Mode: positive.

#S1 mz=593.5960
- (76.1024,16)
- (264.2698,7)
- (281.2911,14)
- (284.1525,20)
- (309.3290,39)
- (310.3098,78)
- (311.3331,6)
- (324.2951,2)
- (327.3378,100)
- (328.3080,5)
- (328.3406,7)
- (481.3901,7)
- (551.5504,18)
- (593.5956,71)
Precursor loses C3H6 to 551.5504. [M+H]+ of C38H76N2O2; a weak lead is CCCCCCCCCCCCCCCCCC(=O)NCCNC(=O)CCCCCCCCCCCCCCCCC or something close to it. Observed at 13.9 min.
Candidates for C38H76N2O2 [M+H]+, with the chance of each: CCCCCCCCCCCCCCCCCC(=O)NCCNC(=O)CCCCCCCCCCCCCCCCC (64%) | none of these (36%)

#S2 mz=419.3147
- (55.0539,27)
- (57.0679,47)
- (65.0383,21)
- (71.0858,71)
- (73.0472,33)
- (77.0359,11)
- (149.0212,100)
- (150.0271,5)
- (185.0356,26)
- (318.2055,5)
Composition C26H43O4+; not identified further. A better scan would help confirm this. Much of the strong signal is not assigned to this ion. Observed at 13.9 min.

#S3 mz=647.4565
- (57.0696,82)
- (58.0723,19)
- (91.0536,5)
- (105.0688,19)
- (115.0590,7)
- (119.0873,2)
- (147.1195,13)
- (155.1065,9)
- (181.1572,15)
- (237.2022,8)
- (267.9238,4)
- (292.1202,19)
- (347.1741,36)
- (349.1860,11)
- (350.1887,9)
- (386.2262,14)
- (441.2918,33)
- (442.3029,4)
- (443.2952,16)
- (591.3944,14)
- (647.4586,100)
Precursor loses C4H8 to 591.3944. Low-mass fragments fit 91.0536 C7H7+, 57.0696 C4H9+. Observed at 14.0 min.

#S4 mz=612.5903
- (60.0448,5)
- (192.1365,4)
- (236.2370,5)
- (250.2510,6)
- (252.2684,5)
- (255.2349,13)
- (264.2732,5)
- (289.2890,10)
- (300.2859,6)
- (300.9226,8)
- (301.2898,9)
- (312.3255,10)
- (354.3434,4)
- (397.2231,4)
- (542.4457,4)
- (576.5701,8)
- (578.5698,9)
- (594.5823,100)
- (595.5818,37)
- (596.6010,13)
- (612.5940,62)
Tentatively the lipid Cer 38:0;O3 (C38H77NO4, [M+H]+). Observed at 13.9 min.

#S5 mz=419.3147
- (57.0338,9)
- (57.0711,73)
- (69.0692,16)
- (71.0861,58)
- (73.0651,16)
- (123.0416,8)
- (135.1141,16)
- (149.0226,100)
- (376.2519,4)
[M+H]+ of C26H42O4; a weak lead is Diisononyl phthalate, CC(C)CCCCCCOC(=O)c1ccccc1C(=O)OCCCCCCC(C)C or something close to it. Observed at 13.9 min.
Candidates for C26H42O4 [M+H]+, with the chance of each: Diisononyl phthalate, CC(C)CCCCCCOC(=O)c1ccccc1C(=O)OCCCCCCC(C)C (57%) | Bis(3,5,5-trimethylhexyl) phthalate, CC(CCOC(=O)c1ccccc1C(=O)OCCC(C)CC(C)(C)C)CC(C)(C)C (7%) | CC(C)CCCCCCCOC(=O)c1ccccc1C(=O)OCCCCCC(C)C (5%) | bis(2,6-dimethylheptyl) benzene-1,2-dicarboxylate, CC(C)CCCC(C)COC(=O)c1ccccc1C(=O)OCC(C)CCCC(C)C (3%) | none of these (28%)

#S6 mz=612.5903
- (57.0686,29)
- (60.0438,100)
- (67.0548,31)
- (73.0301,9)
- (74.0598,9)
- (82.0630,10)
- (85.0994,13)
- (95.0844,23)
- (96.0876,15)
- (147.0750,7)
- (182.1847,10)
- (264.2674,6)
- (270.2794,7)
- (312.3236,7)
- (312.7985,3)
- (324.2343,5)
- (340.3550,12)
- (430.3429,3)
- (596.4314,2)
Probably Cer 38:0;O3, C38H77NO4, as [M+H]+. Observed at 13.9 min.

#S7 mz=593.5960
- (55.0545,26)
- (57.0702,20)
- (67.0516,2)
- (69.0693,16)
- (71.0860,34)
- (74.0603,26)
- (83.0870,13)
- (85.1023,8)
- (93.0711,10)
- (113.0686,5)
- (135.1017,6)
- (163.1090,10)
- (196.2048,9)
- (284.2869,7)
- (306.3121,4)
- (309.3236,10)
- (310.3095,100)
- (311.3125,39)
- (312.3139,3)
Ion formula probably C38H77N2O2+. Observed at 13.9 min.
Candidates for C38H76N2O2 [M+H]+, with the chance of each: CCCCCCCCCCCCCCCCCC(=O)NCCNC(=O)CCCCCCCCCCCCCCCCC (35%) | none of these (65%)

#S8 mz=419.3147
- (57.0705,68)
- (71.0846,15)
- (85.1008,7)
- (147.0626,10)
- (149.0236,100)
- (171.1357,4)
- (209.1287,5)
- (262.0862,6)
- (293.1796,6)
Low-mass fragments fit 85.1008 C6H13+, 71.0846 C5H11+, 57.0705 C4H9+. Tentative formulas, best first: C26H43O4+ (score 0.72, explains 67%). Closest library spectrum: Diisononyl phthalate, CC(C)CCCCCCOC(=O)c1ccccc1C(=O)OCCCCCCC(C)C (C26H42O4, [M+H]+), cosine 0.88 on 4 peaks; too weak to name it. Observed at 13.9 min.

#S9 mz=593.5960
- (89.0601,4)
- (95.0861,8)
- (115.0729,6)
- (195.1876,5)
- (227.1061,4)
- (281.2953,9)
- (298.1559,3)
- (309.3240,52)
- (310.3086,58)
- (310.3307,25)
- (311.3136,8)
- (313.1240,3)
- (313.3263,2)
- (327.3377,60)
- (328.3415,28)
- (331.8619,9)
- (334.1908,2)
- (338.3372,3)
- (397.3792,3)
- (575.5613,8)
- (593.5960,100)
Ion C38H77N2O2+, likely [M+H]+ of C38H76N2O2; structure open. A better scan would help confirm this. Observed at 14.0 min.
Candidates for C38H76N2O2 [M+H]+, with the chance of each: CCCCCCCCCCCCCCCCCC(=O)NCCNC(=O)CCCCCCCCCCCCCCCCC (31%) | CC(C)CCCCCCCCCCCCCCC(=O)NCCNC(=O)CCCCCCCCCCCCCCC(C)C (5%) | none of these (64%)

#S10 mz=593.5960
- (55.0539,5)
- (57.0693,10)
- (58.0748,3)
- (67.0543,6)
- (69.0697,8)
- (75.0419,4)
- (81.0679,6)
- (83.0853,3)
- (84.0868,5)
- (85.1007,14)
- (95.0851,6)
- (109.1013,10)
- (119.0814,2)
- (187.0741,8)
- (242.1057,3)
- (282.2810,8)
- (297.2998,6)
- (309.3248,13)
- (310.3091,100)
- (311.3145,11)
Ion formula probably C38H77N2O2+. Observed at 13.9 min.
Candidates for C38H76N2O2 [M+H]+, with the chance of each: CCCCCCCCCCCCCCCCCC(=O)NCCNC(=O)CCCCCCCCCCCCCCCCC (45%) | none of these (55%)

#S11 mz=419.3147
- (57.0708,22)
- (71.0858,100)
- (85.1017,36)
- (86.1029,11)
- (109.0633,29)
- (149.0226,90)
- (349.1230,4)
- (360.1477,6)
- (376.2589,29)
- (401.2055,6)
Low-mass fragments fit 85.1017 C6H13+, 71.0858 C5H11+, 57.0708 C4H9+. Tentative formulas, best first: C26H43O4+ (score 0.72, explains 69%). If right, neutral C26H42O4, [M+H]+. Observed at 13.9 min.

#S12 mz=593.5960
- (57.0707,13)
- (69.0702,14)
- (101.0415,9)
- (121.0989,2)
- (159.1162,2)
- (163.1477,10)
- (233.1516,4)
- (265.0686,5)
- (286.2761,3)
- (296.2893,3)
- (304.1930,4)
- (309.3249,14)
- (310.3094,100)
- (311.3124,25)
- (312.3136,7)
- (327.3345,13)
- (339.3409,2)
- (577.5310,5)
[M+H]+ of C38H76N2O2; probably CCCCCCCCCCCCCCCCCC(=O)NCCNC(=O)CCCCCCCCCCCCCCCCC or a near isomer. Observed at 13.9 min.
Candidates for C38H76N2O2 [M+H]+, with the chance of each: CCCCCCCCCCCCCCCCCC(=O)NCCNC(=O)CCCCCCCCCCCCCCCCC (72%) | none of these (28%)

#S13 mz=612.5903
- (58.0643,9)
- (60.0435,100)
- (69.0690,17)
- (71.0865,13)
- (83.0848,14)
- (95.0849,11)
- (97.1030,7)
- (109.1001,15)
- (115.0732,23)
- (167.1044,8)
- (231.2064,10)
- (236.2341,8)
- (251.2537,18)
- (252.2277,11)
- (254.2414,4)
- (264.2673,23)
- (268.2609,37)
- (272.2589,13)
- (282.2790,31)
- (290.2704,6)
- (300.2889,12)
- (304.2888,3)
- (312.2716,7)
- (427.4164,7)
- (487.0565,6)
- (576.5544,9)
Probably Cer 38:0;O3, C38H77NO4, as [M+H]+. Observed at 13.9 min.

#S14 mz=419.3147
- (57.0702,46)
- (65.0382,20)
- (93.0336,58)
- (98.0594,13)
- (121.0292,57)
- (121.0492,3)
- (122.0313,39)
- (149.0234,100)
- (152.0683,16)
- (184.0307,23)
[M+H]+ of C26H42O4; a weak lead is Diisononyl phthalate, CC(C)CCCCCCOC(=O)c1ccccc1C(=O)OCCCCCCC(C)C or something close to it. Class: Benzene and substituted derivatives. Observed at 13.9 min.
Candidates for C26H42O4 [M+H]+, with the chance of each: Diisononyl phthalate, CC(C)CCCCCCOC(=O)c1ccccc1C(=O)OCCCCCCC(C)C (58%) | CC(C)CCCCCCCOC(=O)c1ccccc1C(=O)OCCCCCC(C)C (6%) | Dinonyl phthalate, CCCCCCCCCOC(=O)c1ccccc1C(=O)OCCCCCCCCC (5%) | Bis(3,5,5-trimethylhexyl) phthalate, CC(CCOC(=O)c1ccccc1C(=O)OCCC(C)CC(C)(C)C)CC(C)(C)C (5%) | CC(C)CCCCCCCCOC(=O)c1ccccc1C(=O)OCCCCC(C)C (4%) | none of these (22%)

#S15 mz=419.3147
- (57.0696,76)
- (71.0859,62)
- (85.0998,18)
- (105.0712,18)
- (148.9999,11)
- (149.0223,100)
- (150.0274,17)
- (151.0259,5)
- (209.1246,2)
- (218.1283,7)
Low-mass fragments fit 71.0859 C5H11+, 57.0696 C4H9+. Tentative formulas, best first: C26H43O4+ (score 0.68, explains 54%). If right, neutral C26H42O4, [M+H]+. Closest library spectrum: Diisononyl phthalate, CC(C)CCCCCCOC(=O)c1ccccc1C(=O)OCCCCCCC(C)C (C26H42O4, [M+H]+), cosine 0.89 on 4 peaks; too weak to name it. Observed at 13.9 min.

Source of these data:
Organism: Tunicata
MS platform: 6545 Q-TOF LC/MS
Preparation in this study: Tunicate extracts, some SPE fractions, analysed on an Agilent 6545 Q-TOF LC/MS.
Method: Agilent 6545 Q-TOF LC/MS
Material: tunicate
Study: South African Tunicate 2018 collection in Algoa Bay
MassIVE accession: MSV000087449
